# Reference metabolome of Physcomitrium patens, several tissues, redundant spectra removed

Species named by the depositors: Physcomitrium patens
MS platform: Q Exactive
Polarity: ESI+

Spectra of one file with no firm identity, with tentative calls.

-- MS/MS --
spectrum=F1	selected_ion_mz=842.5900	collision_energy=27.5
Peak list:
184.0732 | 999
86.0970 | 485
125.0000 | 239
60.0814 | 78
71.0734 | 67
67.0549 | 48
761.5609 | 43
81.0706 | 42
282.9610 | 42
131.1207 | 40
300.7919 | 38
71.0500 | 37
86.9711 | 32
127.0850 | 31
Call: Tentatively the lipid PC 38:4;O2 (C46H84NO10P, [M+H]+). Estimated probability 0.67.
Assigned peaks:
- 60.0814 C3H10N+
- 67.0549 C5H7+
- 81.0706 C6H9+
- 86.0970 C5H12N+
- 125.0000 C2H6O4P+
- 184.0732 C5H15NO4P+

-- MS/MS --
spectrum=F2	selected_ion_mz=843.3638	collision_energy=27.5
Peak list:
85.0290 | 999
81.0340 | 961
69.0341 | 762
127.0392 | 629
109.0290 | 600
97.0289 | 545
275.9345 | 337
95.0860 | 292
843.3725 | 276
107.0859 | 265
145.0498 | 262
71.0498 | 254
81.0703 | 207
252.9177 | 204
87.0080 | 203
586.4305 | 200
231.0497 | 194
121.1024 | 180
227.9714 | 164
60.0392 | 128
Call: By mass alone: 145.0498 C6H9O4+, 127.0392 C6H7O3+, 109.0290 C6H5O2+, 107.0859 C8H11+, 97.0289 C5H5O2+, 95.0860 C7H11+, 87.0080 C3H3O3+, 85.0290 C4H5O2+, 81.0703 C6H9+, 81.0340 C5H5O+, 69.0341 C4H5O+.

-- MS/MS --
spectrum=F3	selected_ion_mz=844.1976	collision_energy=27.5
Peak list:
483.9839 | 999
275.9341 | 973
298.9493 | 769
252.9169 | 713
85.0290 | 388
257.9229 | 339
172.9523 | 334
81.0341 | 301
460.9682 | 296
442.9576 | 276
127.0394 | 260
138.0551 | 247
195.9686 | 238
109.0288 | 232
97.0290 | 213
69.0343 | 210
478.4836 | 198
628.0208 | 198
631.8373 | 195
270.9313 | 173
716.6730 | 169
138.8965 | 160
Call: By mass alone: 138.0551 C7H8NO2+, 127.0394 C6H7O3+, 109.0288 C6H5O2+, 97.0290 C5H5O2+, 85.0290 C4H5O2+, 81.0341 C5H5O+.

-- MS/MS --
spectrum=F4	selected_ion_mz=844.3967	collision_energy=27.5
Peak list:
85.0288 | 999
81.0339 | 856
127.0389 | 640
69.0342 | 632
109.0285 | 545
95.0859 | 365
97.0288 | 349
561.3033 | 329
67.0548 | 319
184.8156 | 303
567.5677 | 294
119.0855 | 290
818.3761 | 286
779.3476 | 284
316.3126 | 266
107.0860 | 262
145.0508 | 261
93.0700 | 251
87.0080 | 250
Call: Tentative composition C40H62NO18+. Estimated probability 0.70.
Assigned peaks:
- 67.0548 C5H7+
- 69.0342 C4H5O+
- 81.0339 C5H5O+
- 85.0288 C4H5O2+
- 87.0080 C3H3O3+
- 93.0700 C7H9+
- 95.0859 C7H11+
- 97.0288 C5H5O2+
- 107.0860 C8H11+
- 109.0285 C6H5O2+
- 119.0855 C9H11+
- 127.0389 C6H7O3+
- 145.0508 C6H9O4+
- 316.3126 C23H40+•
- 779.3476 C39H55O16+ loss of CH7NO2

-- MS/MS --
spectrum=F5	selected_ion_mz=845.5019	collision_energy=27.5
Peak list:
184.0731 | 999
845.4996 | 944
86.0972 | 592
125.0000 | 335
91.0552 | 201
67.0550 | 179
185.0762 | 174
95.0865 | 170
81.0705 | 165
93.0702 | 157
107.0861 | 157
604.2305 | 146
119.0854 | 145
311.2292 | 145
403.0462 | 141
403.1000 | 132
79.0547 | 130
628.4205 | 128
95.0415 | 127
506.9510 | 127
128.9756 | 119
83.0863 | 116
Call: By mass alone: 119.0854 C9H11+, 107.0861 C8H11+, 93.0702 C7H9+, 81.0705 C6H9+, 79.0547 C6H7+.

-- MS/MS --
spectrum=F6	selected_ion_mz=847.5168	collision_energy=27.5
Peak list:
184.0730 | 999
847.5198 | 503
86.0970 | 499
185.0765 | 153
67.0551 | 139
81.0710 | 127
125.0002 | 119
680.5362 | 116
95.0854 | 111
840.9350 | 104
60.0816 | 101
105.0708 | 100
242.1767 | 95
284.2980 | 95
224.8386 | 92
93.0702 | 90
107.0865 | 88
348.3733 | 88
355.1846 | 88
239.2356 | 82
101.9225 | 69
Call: By mass alone: 95.0854 C7H11+, 93.0702 C7H9+, 86.0970 C5H12N+.

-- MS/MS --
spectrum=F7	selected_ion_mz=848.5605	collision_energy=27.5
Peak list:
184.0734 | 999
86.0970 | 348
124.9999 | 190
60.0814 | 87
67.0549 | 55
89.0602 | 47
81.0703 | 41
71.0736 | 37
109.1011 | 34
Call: By mass alone: 86.0970 C5H12N+, 60.0814 C3H10N+.

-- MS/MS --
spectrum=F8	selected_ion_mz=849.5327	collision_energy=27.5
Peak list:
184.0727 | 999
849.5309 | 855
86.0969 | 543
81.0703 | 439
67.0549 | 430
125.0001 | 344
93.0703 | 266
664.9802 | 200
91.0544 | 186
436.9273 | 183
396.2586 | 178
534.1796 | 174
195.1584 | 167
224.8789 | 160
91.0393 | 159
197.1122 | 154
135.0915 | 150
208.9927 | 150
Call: By mass alone: 135.0915 C8H11N2+, 93.0703 C7H9+, 91.0544 C7H7+, 91.0393 C3H7O3+, 86.0969 C5H12N+, 81.0703 C6H9+.

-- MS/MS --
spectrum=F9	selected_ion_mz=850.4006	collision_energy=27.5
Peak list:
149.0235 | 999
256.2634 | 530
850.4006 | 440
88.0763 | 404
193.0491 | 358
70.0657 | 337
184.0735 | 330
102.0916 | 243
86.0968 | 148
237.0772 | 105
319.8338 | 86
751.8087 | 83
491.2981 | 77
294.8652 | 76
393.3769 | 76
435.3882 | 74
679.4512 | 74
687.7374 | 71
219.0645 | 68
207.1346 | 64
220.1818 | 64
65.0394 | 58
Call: By mass alone: 102.0916 C5H12NO+, 88.0763 C4H10NO+, 86.0968 C5H12N+, 70.0657 C4H8N+.

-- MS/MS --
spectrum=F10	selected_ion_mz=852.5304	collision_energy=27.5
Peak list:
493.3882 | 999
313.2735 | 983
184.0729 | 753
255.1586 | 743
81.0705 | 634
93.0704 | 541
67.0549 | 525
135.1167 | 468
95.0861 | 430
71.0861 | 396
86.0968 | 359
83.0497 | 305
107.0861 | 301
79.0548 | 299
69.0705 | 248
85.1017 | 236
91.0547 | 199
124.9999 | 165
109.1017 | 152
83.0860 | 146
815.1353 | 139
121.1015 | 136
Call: By mass alone: 135.1167 C10H15+, 121.1015 C9H13+, 109.1017 C8H13+, 107.0861 C8H11+, 95.0861 C7H11+, 93.0704 C7H9+, 91.0547 C7H7+, 86.0968 C5H12N+, 85.1017 C6H13+, 83.0860 C6H11+, 83.0497 C5H7O+, 81.0705 C6H9+, 79.0548 C6H7+, 71.0861 C5H11+, 69.0705 C5H9+, 67.0549 C5H7+.

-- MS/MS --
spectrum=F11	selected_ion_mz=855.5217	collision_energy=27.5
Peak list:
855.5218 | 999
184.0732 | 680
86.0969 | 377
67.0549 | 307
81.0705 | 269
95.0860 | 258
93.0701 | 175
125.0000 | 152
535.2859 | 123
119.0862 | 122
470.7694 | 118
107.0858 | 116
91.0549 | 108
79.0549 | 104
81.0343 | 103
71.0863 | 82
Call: By mass alone: 119.0862 C9H11+, 107.0858 C8H11+, 95.0860 C7H11+, 93.0701 C7H9+, 91.0549 C7H7+, 86.0969 C5H12N+, 81.0705 C6H9+.

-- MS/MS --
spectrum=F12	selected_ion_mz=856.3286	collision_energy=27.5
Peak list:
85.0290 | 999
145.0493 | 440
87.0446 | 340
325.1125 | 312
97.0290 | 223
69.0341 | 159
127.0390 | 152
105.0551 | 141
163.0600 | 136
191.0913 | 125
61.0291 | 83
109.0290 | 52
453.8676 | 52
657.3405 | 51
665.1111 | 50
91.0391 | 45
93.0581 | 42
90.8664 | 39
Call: Tentative composition C32H58NO25+. Estimated probability 0.79.
Assigned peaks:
- 61.0291 C2H5O2+
- 69.0341 C4H5O+
- 85.0290 C4H5O2+
- 87.0446 C4H7O2+
- 91.0391 C3H7O3+
- 97.0290 C5H5O2+
- 105.0551 C4H9O3+
- 109.0290 C6H5O2+
- 127.0390 C6H7O3+
- 145.0493 C6H9O4+
- 163.0600 C6H11O5+
- 191.0913 C8H15O5+

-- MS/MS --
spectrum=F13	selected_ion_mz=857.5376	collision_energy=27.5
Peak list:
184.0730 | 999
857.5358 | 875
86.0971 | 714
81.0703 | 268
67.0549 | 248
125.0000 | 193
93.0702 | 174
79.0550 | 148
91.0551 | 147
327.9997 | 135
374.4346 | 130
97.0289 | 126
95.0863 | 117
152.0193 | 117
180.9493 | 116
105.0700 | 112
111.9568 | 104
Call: By mass alone: 105.0700 C8H9+, 97.0289 C5H5O2+, 93.0702 C7H9+, 86.0971 C5H12N+, 81.0703 C6H9+.

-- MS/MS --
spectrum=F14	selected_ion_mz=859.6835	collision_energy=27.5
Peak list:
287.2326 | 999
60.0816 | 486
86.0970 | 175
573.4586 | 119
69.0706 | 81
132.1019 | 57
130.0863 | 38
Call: By mass alone: 132.1019 C6H14NO2+, 86.0970 C5H12N+.

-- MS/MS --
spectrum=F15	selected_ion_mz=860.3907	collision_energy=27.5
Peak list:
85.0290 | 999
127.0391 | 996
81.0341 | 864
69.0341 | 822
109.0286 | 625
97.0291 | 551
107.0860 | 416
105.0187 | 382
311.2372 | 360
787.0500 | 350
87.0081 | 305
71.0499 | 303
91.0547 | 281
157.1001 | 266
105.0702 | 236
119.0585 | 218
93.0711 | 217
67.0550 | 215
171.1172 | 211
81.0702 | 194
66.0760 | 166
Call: By mass alone: 171.1172 C13H15+, 127.0391 C6H7O3+, 109.0286 C6H5O2+, 107.0860 C8H11+, 105.0702 C8H9+, 105.0187 C3H5O4+, 97.0291 C5H5O2+, 91.0547 C7H7+, 87.0081 C3H3O3+, 85.0290 C4H5O2+, 81.0702 C6H9+, 81.0341 C5H5O+, 69.0341 C4H5O+.
